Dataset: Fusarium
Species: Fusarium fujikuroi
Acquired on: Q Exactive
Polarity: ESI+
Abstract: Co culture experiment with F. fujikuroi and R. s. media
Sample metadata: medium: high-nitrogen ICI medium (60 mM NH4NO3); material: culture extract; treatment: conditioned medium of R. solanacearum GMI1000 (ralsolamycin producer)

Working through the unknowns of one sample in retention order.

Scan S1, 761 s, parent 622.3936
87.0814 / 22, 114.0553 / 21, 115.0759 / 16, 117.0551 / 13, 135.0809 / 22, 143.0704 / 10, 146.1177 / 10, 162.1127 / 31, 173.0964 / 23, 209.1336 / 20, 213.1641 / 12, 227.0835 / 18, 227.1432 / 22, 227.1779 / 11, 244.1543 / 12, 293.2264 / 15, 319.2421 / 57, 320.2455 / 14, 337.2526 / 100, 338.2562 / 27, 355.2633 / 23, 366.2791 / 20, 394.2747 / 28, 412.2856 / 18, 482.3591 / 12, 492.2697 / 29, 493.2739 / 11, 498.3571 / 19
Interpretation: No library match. No confident formula. Small ions: 135.0809 C9H11O+, 117.0551 C5H9O3+, 115.0759 C6H11O2+, 114.0553 C5H8NO2+, 87.0814 C5H11O+.

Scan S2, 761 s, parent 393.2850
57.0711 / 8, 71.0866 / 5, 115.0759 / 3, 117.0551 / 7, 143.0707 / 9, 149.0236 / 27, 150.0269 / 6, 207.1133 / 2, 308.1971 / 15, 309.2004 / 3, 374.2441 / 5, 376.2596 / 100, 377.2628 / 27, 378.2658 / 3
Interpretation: Ion formula probably C21H37N4O3+. (p = 0.64).
Chance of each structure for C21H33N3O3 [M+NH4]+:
CC(C)(C)C(=O)Nc1cc(NC(=O)C(C)(C)C)cc(NC(=O)C(C)(C)C)c1, p=25%
none of these, p=75%
Peak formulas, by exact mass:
376.2596 C21H34N3O3+
308.1971 C16H26N3O3+
149.0236 C8H5O3+
117.0551 C5H9O3+
71.0866 C5H11+

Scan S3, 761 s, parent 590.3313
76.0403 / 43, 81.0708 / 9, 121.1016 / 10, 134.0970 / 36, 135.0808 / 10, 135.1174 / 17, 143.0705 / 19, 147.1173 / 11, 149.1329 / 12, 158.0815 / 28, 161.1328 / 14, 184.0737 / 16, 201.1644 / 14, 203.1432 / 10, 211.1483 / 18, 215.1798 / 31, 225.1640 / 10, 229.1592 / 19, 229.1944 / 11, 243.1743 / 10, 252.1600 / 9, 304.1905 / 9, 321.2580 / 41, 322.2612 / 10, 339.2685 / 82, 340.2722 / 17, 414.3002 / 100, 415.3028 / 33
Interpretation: Ion formula probably C32H48NO9+. Likely class: Steroids and steroid derivatives. (p = 0.77).
Peak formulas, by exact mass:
414.3002 C26H40NO3+
339.2685 C24H35O+
321.2580 C24H33+
304.1905 C18H26NO3+
252.1600 C14H22NO3+
243.1743 C17H23O+
229.1592 C16H21O+
225.1640 C17H21+
215.1798 C16H23+
211.1483 C16H19+
203.1432 C14H19O+
201.1644 C15H21+
184.0737 C9H12O4+•
161.1328 C12H17+
158.0815 C7H12NO3+
149.1329 C11H17+
147.1173 C11H15+
135.1174 C10H15+
135.0808 C9H11O+
134.0970 C9H12N+
121.1016 C9H13+
81.0708 C6H9+
76.0403 C2H6NO2+

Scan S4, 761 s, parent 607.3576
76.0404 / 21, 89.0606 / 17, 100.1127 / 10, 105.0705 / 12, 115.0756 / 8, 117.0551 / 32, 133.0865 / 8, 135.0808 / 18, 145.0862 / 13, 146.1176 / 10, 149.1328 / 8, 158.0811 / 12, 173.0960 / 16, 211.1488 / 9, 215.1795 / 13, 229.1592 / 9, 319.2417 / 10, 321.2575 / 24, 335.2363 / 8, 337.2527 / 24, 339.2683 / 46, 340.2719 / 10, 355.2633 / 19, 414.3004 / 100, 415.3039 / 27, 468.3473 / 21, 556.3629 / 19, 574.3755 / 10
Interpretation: Ion formula probably C32H51N2O9+. Another ion of the same compound would help confirm this. (p = 0.72).
Peak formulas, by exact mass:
468.3473 C30H46NO3+
414.3004 C26H40NO3+
355.2633 C24H35O2+
339.2683 C24H35O+
337.2527 C24H33O+
321.2575 C24H33+
319.2417 C24H31+
229.1592 C16H21O+
215.1795 C16H23+
211.1488 C16H19+
173.0960 C12H13O+
158.0811 C7H12NO3+
149.1328 C11H17+
146.1176 C7H16NO2+
145.0862 C7H13O3+
135.0808 C9H11O+
117.0551 C5H9O3+
115.0756 C6H11O2+
105.0705 C8H9+
100.1127 C6H14N+
76.0404 C2H6NO2+

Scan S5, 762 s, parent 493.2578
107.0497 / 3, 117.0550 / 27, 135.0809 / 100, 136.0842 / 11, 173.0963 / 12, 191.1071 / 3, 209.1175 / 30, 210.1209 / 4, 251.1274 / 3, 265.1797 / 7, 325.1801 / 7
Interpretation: C30H37O6+; most likely C30H36O6 as [M+H]+. No structure assigned. Likely class: Benzene and substituted derivatives. (p = 0.90).
Chance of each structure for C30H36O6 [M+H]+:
C=C(C)c1ccc(OCC(O)COc2ccc(C(C)(C)c3ccc(OCC(O)CO)cc3)cc2)cc1 (in silico), p=18%
none of these, p=82%
Peak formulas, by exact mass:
325.1801 C21H25O3+
265.1797 C16H25O3+
209.1175 C12H17O3+
173.0963 C12H13O+
135.0809 C9H11O+
117.0550 C5H9O3+

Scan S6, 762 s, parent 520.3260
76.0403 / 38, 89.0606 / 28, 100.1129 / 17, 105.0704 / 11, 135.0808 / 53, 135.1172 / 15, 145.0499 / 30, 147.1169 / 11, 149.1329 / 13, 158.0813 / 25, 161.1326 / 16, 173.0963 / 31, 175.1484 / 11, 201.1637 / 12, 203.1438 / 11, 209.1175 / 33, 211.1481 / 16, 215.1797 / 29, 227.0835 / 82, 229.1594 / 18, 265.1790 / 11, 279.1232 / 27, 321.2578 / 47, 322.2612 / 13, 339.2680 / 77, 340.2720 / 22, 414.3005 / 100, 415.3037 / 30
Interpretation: C29H46NO7+; most likely C29H45NO7 as [M+H]+. No structure assigned. (p = 0.77).
Chance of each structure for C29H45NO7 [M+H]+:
CC(=O)C(=O)OC1CCC2(C)C(CCC3C2CC(O)C2(C)C(C(C)CCC(=O)NCC(=O)O)CCC32)C1 (in silico), p=10%
none of these, p=90%
Peak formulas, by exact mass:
414.3005 C26H40NO3+
339.2680 C24H35O+
321.2578 C24H33+
279.1232 C15H19O5+
229.1594 C16H21O+
215.1797 C16H23+
211.1481 C16H19+
209.1175 C12H17O3+
203.1438 C14H19O+
201.1637 C15H21+
175.1484 C13H19+
173.0963 C12H13O+
161.1326 C12H17+
158.0813 C7H12NO3+
149.1329 C11H17+
147.1169 C11H15+
145.0499 C6H9O4+
135.1172 C10H15+
135.0808 C9H11O+
105.0704 C8H9+
100.1129 C6H14N+
76.0403 C2H6NO2+

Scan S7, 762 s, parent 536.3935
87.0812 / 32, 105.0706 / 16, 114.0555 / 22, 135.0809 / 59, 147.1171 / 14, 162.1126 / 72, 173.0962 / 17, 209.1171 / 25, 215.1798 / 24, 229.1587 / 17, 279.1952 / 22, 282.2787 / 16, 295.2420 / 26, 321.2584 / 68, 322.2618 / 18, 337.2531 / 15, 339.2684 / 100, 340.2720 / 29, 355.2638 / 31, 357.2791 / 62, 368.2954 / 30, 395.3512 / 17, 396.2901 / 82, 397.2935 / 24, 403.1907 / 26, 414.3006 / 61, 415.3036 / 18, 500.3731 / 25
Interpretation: C31H54NO6+; most likely C31H53NO6 as [M+H]+. No structure assigned. Likely class: Steroids and steroid derivatives. (p = 0.95).
Peak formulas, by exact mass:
500.3731 C31H50NO4+
396.2901 C23H40O5+•
357.2791 C24H37O2+
279.1952 C17H27O3+
229.1587 C16H21O+
215.1798 C16H23+
209.1171 C12H17O3+
173.0962 C12H13O+
162.1126 C7H16NO3+
147.1171 C11H15+
135.0809 C9H11O+
114.0555 C5H8NO2+
105.0706 C8H9+
87.0812 C5H11O+

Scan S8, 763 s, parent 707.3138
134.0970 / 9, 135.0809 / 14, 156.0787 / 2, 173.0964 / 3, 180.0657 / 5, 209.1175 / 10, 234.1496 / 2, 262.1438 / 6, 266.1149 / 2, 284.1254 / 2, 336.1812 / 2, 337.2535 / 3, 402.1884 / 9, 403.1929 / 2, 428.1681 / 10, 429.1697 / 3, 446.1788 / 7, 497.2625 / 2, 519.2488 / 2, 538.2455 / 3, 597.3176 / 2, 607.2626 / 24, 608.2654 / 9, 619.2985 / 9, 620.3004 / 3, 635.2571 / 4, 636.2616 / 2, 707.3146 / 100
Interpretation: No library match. Formula candidates: C36H48N2NaO11+ (score 0.09, explains 100%). Small ions: 135.0809 C9H11O+, 134.0970 C9H12N+.

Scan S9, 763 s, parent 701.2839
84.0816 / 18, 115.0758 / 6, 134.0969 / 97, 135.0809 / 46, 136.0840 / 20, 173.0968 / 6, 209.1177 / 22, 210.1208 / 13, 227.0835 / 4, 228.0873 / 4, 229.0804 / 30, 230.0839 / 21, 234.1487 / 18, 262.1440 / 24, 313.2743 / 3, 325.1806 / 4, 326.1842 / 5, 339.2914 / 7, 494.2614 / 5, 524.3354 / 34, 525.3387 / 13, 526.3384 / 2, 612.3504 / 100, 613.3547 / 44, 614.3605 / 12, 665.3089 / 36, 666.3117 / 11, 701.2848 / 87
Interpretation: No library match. No confident formula. Mass differences fit HCl to 665.3089. Small ions: 135.0809 C9H11O+, 134.0969 C9H12N+, 115.0758 C6H11O2+, 84.0816 C5H10N+.

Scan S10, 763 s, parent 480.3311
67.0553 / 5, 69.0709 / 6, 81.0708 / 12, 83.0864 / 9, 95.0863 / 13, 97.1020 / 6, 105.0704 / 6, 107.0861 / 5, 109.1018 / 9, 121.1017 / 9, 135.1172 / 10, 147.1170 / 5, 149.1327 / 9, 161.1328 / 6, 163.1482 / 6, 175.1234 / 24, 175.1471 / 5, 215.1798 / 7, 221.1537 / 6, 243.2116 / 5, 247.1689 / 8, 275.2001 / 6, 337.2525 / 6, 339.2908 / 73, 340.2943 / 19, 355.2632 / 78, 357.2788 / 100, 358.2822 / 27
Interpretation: Ion formula probably C27H46NO6+. (p = 0.59).
Peak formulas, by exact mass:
357.2788 C24H37O2+
355.2632 C24H35O2+
339.2908 C21H39O3+
337.2525 C24H33O+
243.2116 C18H27+
221.1537 C14H21O2+
215.1798 C16H23+
163.1482 C12H19+
161.1328 C12H17+
149.1327 C11H17+
147.1170 C11H15+
135.1172 C10H15+
121.1017 C9H13+
109.1018 C8H13+
107.0861 C8H11+
105.0704 C8H9+
97.1020 C7H13+
95.0863 C7H11+
83.0864 C6H11+
81.0708 C6H9+
69.0709 C5H9+
67.0553 C5H7+

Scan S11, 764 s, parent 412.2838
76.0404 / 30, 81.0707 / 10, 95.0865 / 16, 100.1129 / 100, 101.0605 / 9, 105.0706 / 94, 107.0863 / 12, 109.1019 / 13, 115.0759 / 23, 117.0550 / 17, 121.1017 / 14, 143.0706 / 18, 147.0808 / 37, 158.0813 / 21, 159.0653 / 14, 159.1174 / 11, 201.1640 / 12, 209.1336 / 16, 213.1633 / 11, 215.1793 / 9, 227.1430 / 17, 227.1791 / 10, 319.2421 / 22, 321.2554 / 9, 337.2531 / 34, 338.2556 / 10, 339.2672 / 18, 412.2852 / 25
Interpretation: Ion formula probably C26H38NO3+. May be an in-source fragment. (p = 0.72).
Peak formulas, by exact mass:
412.2852 C26H38NO3+ (precursor)
337.2531 C24H33O+
319.2421 C24H31+
227.1430 C16H19O+
215.1793 C16H23+
209.1336 C16H17+
201.1640 C15H21+
159.1174 C12H15+
158.0813 C7H12NO3+
147.0808 C10H11O+
121.1017 C9H13+
117.0550 C5H9O3+
115.0759 C6H11O2+
109.1019 C8H13+
107.0863 C8H11+
105.0706 C8H9+
101.0605 C5H9O2+
100.1129 C6H14N+
95.0865 C7H11+
81.0707 C6H9+
76.0404 C2H6NO2+

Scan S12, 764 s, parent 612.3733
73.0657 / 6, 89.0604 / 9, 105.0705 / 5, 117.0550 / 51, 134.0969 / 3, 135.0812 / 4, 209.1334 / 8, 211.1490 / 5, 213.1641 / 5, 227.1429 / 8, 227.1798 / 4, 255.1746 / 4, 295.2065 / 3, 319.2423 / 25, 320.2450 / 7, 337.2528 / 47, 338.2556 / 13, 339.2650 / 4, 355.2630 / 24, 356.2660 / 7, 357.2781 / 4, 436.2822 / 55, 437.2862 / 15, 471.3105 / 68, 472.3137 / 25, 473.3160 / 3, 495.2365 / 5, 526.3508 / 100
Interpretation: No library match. No confident formula. Small ions: 117.0550 C5H9O3+, 89.0604 C4H9O2+, 73.0657 C4H9O+.

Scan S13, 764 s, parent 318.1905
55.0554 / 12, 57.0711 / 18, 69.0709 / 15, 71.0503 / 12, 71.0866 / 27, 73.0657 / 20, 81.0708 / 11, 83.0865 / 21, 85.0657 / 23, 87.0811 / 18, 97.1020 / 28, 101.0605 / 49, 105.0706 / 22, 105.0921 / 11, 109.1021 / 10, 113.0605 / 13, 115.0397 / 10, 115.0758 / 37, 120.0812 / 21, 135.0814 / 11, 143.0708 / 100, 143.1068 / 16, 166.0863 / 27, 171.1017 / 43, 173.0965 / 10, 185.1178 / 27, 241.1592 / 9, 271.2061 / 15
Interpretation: Ion formula probably C15H28NO6+. (p = 0.88).
Peak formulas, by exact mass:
185.1178 C10H17O3+
173.0965 C12H13O+
171.1017 C9H15O3+
166.0863 C9H12NO2+
143.1068 C8H15O2+
135.0814 C9H11O+
115.0758 C6H11O2+
115.0397 C5H7O3+
113.0605 C6H9O2+
109.1021 C8H13+
105.0921 C5H13O2+
105.0706 C8H9+
101.0605 C5H9O2+
97.1020 C7H13+
87.0811 C5H11O+
85.0657 C5H9O+
83.0865 C6H11+
81.0708 C6H9+
73.0657 C4H9O+
71.0866 C5H11+
71.0503 C4H7O+
69.0709 C5H9+
55.0554 C4H7+

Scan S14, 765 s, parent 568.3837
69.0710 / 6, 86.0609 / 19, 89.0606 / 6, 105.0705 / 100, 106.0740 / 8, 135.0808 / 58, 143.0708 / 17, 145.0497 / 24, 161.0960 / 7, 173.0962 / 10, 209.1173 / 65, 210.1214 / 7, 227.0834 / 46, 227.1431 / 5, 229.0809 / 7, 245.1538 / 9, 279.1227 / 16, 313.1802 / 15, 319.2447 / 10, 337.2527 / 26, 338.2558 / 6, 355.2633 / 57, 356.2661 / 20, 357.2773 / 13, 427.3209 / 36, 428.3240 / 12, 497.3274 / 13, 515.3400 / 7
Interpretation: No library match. No confident formula. Small ions: 135.0808 C9H11O+, 105.0705 C8H9+, 89.0606 C4H9O2+, 86.0609 C4H8NO+.

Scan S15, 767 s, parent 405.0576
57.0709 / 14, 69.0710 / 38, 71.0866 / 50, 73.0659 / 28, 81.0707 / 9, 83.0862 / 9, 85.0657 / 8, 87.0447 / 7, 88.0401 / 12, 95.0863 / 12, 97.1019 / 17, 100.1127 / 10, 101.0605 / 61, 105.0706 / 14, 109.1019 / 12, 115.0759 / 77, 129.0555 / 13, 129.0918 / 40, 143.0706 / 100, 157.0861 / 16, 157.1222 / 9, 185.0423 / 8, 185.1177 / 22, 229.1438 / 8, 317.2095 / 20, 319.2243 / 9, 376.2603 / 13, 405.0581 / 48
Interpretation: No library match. No confident formula. Small ions: 129.0918 C7H13O2+, 129.0555 C6H9O3+, 115.0759 C6H11O2+, 109.1019 C8H13+, 105.0706 C8H9+, 101.0605 C5H9O2+, 100.1127 C6H14N+, 97.1019 C7H13+, 95.0863 C7H11+, 88.0401 C3H6NO2+, 87.0447 C4H7O2+, 85.0657 C5H9O+, 83.0862 C6H11+, 81.0707 C6H9+.

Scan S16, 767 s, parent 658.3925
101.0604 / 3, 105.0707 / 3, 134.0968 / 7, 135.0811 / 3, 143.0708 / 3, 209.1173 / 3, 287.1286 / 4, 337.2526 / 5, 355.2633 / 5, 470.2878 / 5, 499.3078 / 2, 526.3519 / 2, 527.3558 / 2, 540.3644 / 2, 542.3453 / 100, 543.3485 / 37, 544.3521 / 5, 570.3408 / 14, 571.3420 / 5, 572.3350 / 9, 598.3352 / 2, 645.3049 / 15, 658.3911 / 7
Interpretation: Ion formula probably C35H57NNaO9+. Another ion of the same compound would help confirm this. (p = 0.68).
Peak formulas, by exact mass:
658.3911 C35H57NNaO9+ (precursor)
570.3408 C31H49NNaO7+
542.3453 C30H49NNaO6+
470.2878 C26H41NNaO5+
134.0968 C9H12N+

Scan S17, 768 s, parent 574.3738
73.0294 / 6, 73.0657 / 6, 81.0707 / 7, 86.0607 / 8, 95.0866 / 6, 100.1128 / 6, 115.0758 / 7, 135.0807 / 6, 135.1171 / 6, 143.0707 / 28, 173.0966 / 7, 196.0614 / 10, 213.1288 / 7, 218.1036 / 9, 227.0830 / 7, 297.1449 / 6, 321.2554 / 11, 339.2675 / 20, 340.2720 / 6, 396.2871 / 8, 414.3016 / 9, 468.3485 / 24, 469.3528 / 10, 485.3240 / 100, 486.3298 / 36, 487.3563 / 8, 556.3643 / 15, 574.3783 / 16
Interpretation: Ion formula probably C33H52NO7+. Another ion of the same compound would help confirm this.

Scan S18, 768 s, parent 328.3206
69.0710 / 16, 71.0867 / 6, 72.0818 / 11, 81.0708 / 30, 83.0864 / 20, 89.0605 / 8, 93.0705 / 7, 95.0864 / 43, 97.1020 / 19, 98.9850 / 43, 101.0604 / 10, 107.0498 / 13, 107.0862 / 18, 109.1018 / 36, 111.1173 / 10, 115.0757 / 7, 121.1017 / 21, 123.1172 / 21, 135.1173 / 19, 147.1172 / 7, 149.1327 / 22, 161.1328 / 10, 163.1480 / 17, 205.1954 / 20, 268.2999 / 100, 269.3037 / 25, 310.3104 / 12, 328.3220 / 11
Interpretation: C20H42NO2+; most likely C20H41NO2 as [M+H]+. No structure assigned. (p = 0.78).
Peak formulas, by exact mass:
328.3220 C20H42NO2+ (precursor)
310.3104 C20H40NO+
268.2999 C18H38N+
163.1480 C12H19+
161.1328 C12H17+
149.1327 C11H17+
147.1172 C11H15+
135.1173 C10H15+
123.1172 C9H15+
121.1017 C9H13+
115.0757 C6H11O2+
111.1173 C8H15+
109.1018 C8H13+
107.0862 C8H11+
101.0604 C5H9O2+
97.1020 C7H13+
95.0864 C7H11+
93.0705 C7H9+
83.0864 C6H11+
81.0708 C6H9+
72.0818 C4H10N+
71.0867 C5H11+
69.0710 C5H9+

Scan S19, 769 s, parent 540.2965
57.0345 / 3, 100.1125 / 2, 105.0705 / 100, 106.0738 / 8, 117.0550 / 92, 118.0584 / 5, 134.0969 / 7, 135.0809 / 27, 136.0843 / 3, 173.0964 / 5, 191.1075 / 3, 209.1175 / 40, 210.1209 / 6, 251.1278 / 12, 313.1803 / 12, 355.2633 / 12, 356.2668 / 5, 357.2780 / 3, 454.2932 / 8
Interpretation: Ion formula probably C31H42NO7+. (p = 0.59).
Peak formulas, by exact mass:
355.2633 C24H35O2+
313.1803 C20H25O3+
251.1278 C14H19O4+
209.1175 C12H17O3+
173.0964 C12H13O+
135.0809 C9H11O+
117.0550 C5H9O3+
105.0705 C8H9+
